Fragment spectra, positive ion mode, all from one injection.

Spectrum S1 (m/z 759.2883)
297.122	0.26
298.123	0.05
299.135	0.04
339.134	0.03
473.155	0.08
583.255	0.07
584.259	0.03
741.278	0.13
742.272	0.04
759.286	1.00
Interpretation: Best ion formula, uncertain: C39H43N4O12+. Likely class: Tetrapyrroles and derivatives. Confidence 0.78. Observed at 265 s.
Peak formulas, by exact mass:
  297.122 = C17H17N2O3+
  741.278 = C39H41N4O11+
  759.286 = precursor

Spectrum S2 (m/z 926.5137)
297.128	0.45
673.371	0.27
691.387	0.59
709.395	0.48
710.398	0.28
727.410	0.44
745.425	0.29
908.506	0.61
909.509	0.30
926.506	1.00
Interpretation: Best ion formula, uncertain: C47H76NO17+. Confidence 0.89. Observed at 265 s.
Peak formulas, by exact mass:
  297.128 = C22H17O+
  673.371 = C34H57O13+
  691.387 = C34H59O14+
  709.395 = C34H61O15+
  710.398 = C33H60NO15+
  727.410 = C34H63O16+
  745.425 = C45H61O9+
  926.506 = precursor

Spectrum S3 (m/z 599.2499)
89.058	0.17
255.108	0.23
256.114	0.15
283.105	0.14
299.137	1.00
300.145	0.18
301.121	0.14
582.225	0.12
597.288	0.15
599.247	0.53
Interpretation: Mass differences fit NH3 to 582.225. By mass alone: 89.058 C4H9O2+. Often a marker: 89.058 (polyethylene glycol unit); isomers are possible. Formula candidates: C33H35N4O7+ 0.09. Observed at 267 s.

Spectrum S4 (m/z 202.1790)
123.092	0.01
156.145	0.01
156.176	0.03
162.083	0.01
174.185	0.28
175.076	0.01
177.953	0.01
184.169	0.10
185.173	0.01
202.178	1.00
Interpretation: Ion C11H24NO2+, likely [M+H]+ of C11H23NO2; structure open. A better scan would help confirm this. Confidence 0.90. Observed at 267 s.
Peak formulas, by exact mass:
  174.185 = C10H24NO+
  184.169 = C11H22NO+
  202.178 = precursor

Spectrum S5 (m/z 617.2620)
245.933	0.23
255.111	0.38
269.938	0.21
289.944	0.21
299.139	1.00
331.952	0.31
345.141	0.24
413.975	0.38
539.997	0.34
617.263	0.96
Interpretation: Best ion formula, uncertain: C33H37N4O8+. A better scan would help confirm this. Much of the strong signal is not assigned to this ion. Observed at 279 s.

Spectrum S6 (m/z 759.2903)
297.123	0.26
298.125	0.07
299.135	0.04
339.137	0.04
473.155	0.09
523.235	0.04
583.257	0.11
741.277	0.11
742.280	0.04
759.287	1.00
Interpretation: Best ion formula, uncertain: C39H43N4O12+. Likely class: Tetrapyrroles and derivatives. Confidence 0.78. Observed at 264 s.
Peak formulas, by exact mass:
  297.123 = C17H17N2O3+
  741.277 = C39H41N4O11+
  759.287 = precursor

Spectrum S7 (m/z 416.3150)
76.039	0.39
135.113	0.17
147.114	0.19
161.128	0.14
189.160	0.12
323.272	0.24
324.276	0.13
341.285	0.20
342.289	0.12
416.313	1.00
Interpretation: [M+H-H2O]+ of C26H43NO4; a weak lead is Glycolithocholic acid, CC(CCC(=O)NCC(=O)O)C1CCC2C3CCC4CC(O)CCC4(C)C3CCC12C or something close to it. Observed at 269 s.

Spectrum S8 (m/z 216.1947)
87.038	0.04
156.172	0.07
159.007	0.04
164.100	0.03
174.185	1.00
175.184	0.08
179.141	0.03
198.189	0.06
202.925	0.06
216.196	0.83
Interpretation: Ion C12H26NO2+, likely [M+H]+ of C12H25NO2; structure open. A better scan would help confirm this. Confidence 0.91. Observed at 275 s.
Peak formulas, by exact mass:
  174.185 = C10H24NO+
  216.196 = precursor
Ranked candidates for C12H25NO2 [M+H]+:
  0.09 CC(=O)NCCCCCCCCCCO (in silico)
  0.05 CCCCCCCCN(CCO)C(C)=O (in silico)
  0.86 something else

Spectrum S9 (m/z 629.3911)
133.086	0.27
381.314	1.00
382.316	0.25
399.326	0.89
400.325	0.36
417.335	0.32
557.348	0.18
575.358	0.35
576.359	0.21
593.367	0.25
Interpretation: Ion C33H57O11+, likely [M+H]+ of C33H56O11; structure open. Likely class: Steroids and steroid derivatives. Confidence 0.85. Observed at 270 s.
Peak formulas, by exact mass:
  133.086 = C6H13O3+
  399.326 = C27H43O2+
  417.335 = C27H45O3+
  557.348 = C33H49O7+
  575.358 = C33H51O8+
  593.367 = C33H53O9+

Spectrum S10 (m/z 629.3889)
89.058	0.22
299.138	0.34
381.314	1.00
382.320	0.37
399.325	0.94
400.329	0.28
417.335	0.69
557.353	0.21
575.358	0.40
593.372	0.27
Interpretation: Ion C33H57O11+, likely [M+H]+ of C33H56O11; structure open. Likely class: Steroids and steroid derivatives. Confidence 0.85. Observed at 269 s.
Peak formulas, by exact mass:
  89.058 = C4H9O2+
  399.325 = C27H43O2+
  417.335 = C27H45O3+
  575.358 = C33H51O8+

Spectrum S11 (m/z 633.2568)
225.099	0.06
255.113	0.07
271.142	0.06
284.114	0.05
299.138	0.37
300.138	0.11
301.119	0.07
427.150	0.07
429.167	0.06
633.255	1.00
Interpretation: Best ion formula, uncertain: C33H37N4O9+. This spectrum alone may not be enough to confirm it. Confidence 0.75. Observed at 277 s.
Peak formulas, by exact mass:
  255.113 = C15H15N2O2+
  271.142 = C16H19N2O2+
  299.138 = C17H19N2O3+
  633.255 = precursor

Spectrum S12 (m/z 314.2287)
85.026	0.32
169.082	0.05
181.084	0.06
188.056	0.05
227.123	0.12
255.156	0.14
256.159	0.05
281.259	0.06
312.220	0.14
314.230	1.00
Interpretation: Composition C17H32NO4+; not identified further. A better scan would help confirm this. Observed at 258 s.

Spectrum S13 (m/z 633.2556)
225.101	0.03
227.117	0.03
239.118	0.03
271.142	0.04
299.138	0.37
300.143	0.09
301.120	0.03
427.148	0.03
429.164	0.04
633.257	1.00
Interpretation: Best ion formula, uncertain: C33H37N4O9+. Confidence 0.66. Observed at 278 s.
Peak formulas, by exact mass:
  225.101 = C14H13N2O+
  227.117 = C14H15N2O+
  239.118 = C15H15N2O+
  271.142 = C16H19N2O2+
  299.138 = C17H19N2O3+
  633.257 = precursor

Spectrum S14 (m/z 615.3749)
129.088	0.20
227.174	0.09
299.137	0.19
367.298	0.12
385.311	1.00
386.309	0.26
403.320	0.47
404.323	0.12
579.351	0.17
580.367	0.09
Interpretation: Ion C32H55O11+, likely [M+H]+ of C32H54O11; structure open. A better scan would help confirm this. Confidence 0.77. Observed at 260 s.
Peak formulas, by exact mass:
  385.311 = C26H41O2+
  403.320 = C26H43O3+
  579.351 = C32H51O9+

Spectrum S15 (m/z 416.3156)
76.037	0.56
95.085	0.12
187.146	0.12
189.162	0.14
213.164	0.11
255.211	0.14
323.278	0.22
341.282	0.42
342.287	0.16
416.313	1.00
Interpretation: [M+H-H2O]+ of C26H43NO4; a weak lead is Glycolithocholic acid, CC(CCC(=O)NCC(=O)O)C1CCC2C3CCC4CC(O)CCC4(C)C3CCC12C or something close to it. Confidence 0.69. Observed at 275 s.
Peak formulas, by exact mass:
  76.037 = C2H6NO2+
  95.085 = C7H11+
  187.146 = C14H19+
  189.162 = C14H21+
  213.164 = C16H21+
  255.211 = C19H27+
  341.282 = C24H37O+
  416.313 = precursor
Ranked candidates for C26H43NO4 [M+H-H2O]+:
  0.26 Glycolithocholic acid, CC(CCC(=O)NCC(=O)O)C1CCC2C3CCC4CC(O)CCC4(C)C3CCC12C
  0.74 something else

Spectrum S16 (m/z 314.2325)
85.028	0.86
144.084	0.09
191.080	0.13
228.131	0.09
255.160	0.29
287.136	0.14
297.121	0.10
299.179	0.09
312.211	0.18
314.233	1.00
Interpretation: Best ion formula, uncertain: C17H32NO4+. Observed at 257 s.

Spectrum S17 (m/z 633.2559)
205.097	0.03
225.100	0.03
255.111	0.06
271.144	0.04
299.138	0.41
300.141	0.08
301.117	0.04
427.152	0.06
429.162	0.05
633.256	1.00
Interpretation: Best ion formula, uncertain: C33H37N4O9+. Confidence 0.66. Observed at 279 s.
Peak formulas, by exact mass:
  205.097 = C11H13N2O2+
  225.100 = C14H13N2O+
  255.111 = C15H15N2O2+
  299.138 = C17H19N2O3+
  301.117 = C16H17N2O4+
  633.256 = precursor

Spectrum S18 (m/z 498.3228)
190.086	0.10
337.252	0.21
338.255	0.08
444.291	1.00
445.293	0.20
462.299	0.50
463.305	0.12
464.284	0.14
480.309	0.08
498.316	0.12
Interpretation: Best ion formula, uncertain: C27H48NO5S+. Likely class: Steroids and steroid derivatives. Confidence 0.69. Observed at 263 s.
Peak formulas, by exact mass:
  190.086 = C11H12NO2+
  444.291 = C27H42NO2S+
  462.299 = C27H44NO3S+
  464.284 = C26H42NO4S+
  480.309 = C27H46NO4S+
Ranked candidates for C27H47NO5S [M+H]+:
  0.35 CC(CCC(=O)NCCS(C)=O)C1CCC2C3C(O)CC4CC(O)CCC4(C)C3CC(O)C12C
  0.65 something else

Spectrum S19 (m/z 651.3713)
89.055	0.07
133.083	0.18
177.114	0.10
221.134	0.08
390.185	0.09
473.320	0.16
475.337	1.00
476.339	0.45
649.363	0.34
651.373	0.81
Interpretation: Ion C33H56NaO11+, likely [M+Na]+ of C33H56O11; structure open. Likely class: Steroids and steroid derivatives. Another ion of the same compound would help confirm this. Confidence 0.82. Observed at 270 s.
Peak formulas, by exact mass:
  475.337 = C27H48NaO5+
  651.373 = precursor

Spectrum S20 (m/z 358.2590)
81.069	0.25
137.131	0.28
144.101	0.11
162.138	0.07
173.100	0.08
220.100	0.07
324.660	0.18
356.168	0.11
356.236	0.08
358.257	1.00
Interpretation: Best ion formula, uncertain: C19H36NO5+. A better scan would help confirm this. Observed at 260 s.

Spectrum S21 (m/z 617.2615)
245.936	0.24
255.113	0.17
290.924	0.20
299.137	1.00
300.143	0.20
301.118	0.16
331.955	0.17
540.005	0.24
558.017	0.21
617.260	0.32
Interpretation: Best ion formula, uncertain: C33H37N4O8+. A better scan would help confirm this. Much of the strong signal is not assigned to this ion. Observed at 278 s.

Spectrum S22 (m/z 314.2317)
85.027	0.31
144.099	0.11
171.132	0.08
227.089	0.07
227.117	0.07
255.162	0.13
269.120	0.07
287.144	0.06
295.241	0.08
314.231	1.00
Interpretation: Best ion formula, uncertain: C17H32NO4+. Observed at 256 s.

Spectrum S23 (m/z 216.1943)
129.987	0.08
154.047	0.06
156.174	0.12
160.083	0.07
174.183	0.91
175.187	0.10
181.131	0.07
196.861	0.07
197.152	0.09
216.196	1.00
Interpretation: Ion C12H26NO2+, likely [M+H]+ of C12H25NO2; structure open. A better scan would help confirm this. Confidence 0.91. Observed at 276 s.
Peak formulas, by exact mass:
  156.174 = C10H22N+
  174.183 = C10H24NO+
  216.196 = precursor
Ranked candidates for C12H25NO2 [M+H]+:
  0.13 CC(=O)NCCCCCCCCCCO (in silico)
  0.04 CCCCCCCCN(CCO)C(C)=O (in silico)
  0.83 something else

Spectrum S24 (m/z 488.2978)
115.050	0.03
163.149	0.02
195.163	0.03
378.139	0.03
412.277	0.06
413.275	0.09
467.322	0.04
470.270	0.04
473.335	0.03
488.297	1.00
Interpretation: Best ion formula, uncertain: C26H43NNaO6+. A better scan would help confirm this. Observed at 263 s.

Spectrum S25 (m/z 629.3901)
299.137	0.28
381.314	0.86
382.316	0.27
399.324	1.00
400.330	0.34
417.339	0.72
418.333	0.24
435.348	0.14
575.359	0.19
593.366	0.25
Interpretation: Ion C33H57O11+, likely [M+H]+ of C33H56O11; structure open. Observed at 268 s.

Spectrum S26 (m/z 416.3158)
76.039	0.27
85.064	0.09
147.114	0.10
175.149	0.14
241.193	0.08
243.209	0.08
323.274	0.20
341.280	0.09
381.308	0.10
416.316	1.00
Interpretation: [M+H-H2O]+ of C26H43NO4; a weak lead is Glycolithocholic acid, CC(CCC(=O)NCC(=O)O)C1CCC2C3CCC4CC(O)CCC4(C)C3CCC12C or something close to it. Observed at 269 s.

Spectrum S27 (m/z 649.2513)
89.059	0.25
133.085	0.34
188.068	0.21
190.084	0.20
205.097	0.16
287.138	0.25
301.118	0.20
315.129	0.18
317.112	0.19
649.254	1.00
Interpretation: Best ion formula, uncertain: C36H38N2NaO8+. This spectrum alone may not be enough to confirm it. Confidence 0.53. Observed at 264 s.
Peak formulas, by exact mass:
  315.129 = C15H20N2NaO4+
  649.254 = precursor
Ranked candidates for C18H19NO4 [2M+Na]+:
  0.30 Coumarin 314, CCOC(=O)c1cc2cc3c4c(c2oc1=O)CCCN4CCC3
  0.70 something else

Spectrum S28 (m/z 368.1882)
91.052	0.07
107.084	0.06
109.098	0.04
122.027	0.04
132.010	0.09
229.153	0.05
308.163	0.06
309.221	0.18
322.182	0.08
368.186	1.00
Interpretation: Best ion formula, uncertain: C19H30NO4S+. A better scan would help confirm this. Observed at 272 s.

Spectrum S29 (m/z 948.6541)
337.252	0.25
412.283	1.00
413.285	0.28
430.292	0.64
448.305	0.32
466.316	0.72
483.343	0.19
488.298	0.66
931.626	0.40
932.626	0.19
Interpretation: [2M+NH4]+ of C26H43NO6; a weak lead is glycocholic acid, CC(CCC(=O)NCC(=O)O)C1CCC2C3C(O)CC4CC(O)CCC4(C)C3CC(O)C12C or something close to it. Another ion of the same compound would help confirm this. Confidence 0.51. Observed at 262 s.
Peak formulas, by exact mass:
  337.252 = C24H33O+
  412.283 = C26H38NO3+
  448.305 = C26H42NO5+
  931.626 = C52H87N2O12+

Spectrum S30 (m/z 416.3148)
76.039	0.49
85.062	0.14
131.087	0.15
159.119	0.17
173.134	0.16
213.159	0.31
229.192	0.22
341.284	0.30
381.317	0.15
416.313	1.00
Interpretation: [M+H-H2O]+ of C26H43NO4; a weak lead is Glycolithocholic acid, CC(CCC(=O)NCC(=O)O)C1CCC2C3CCC4CC(O)CCC4(C)C3CCC12C or something close to it. Observed at 270 s.

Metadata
Organism or sample type: Homo sapiens
Instrument: maXis impact HD
This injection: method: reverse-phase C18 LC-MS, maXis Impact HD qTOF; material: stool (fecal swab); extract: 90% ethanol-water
Study: American Gut Phase 1 - Metabolomics
